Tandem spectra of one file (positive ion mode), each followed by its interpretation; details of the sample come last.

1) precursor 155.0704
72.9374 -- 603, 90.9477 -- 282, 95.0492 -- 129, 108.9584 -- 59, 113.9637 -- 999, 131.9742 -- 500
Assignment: Ion formula C8H11O3+; adduct and structure open. Some main peaks are unassigned, so the spectrum may be mixed. Retention time: 162 s.

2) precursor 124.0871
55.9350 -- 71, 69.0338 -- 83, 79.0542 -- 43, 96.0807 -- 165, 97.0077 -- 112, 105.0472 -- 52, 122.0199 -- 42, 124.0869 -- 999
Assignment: Tentative composition C6H10N3+. Retention time: 173 s.

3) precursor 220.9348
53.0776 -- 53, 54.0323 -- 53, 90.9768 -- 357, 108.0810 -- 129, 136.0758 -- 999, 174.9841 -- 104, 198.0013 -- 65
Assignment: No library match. Formula: undetermined. Retention time: 169 s.

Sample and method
Source given for the study: environmental samples
MS platform: Q Exactive
Preparation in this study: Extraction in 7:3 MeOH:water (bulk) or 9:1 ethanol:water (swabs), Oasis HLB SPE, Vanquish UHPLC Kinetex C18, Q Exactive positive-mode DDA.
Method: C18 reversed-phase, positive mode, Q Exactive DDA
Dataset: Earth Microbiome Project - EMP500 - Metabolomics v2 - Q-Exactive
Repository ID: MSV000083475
